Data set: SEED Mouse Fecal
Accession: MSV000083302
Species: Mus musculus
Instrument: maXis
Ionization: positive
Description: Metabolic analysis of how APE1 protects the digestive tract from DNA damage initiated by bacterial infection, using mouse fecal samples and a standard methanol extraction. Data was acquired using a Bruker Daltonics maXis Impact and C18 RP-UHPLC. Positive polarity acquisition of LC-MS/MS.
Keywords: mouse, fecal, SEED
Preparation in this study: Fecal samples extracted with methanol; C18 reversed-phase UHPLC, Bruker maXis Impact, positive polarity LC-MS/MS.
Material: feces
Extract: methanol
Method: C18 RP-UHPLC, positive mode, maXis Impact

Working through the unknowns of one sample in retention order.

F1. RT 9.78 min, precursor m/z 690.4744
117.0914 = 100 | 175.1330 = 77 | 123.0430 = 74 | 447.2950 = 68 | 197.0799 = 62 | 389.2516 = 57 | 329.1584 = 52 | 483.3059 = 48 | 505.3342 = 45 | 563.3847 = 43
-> Small ions: 117.0914 C6H13O2+. No confident formula. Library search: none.

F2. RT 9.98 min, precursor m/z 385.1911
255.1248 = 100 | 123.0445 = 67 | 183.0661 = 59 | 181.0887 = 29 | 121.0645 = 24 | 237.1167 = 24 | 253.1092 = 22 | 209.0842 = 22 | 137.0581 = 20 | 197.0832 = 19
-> Probably not a sample metabolite as such: calcium adduct ion, CaC17H33N2O3S+.

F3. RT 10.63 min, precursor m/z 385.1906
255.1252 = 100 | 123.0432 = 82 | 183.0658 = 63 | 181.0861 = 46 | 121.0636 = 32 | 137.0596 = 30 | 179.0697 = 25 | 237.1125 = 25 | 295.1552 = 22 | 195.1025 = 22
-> Probably not a sample metabolite as such: calcium adduct ion, CaC17H33N2O3S+.

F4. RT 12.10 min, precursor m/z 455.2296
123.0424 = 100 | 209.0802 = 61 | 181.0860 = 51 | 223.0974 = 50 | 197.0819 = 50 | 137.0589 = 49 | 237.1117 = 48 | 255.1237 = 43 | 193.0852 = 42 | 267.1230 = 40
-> Formula candidates: C24H31N4O5+ (score 0.14, explains 96%). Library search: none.

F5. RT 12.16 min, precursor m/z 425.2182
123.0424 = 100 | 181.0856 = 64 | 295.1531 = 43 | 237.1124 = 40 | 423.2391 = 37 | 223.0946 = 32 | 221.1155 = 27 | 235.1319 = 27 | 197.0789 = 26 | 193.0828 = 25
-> Formula candidates: C23H29N4O4+ (score 0.28, explains 86%). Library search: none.

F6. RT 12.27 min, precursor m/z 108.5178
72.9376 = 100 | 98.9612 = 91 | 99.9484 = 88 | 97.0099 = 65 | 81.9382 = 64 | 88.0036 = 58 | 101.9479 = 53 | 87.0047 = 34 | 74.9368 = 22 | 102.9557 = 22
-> Likely inorganic or metal-containing ion.

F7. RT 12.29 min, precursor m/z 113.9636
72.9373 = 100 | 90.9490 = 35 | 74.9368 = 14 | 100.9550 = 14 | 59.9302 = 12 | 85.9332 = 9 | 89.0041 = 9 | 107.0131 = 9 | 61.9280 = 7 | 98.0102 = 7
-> Likely inorganic or metal-containing ion.

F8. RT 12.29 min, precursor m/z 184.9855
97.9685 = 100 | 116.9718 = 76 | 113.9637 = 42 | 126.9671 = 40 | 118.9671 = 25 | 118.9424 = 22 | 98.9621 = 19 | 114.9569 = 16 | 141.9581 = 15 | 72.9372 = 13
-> Likely inorganic or metal-containing ion.

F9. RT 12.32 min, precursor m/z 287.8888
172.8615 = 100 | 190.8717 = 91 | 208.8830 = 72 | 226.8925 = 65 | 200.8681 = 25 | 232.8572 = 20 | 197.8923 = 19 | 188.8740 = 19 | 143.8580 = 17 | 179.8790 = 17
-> Likely inorganic or metal-containing ion.

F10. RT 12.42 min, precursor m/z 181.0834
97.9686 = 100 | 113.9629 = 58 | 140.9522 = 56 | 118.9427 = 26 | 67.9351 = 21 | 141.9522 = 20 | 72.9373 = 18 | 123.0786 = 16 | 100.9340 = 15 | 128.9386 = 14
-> Likely inorganic or metal-containing ion.
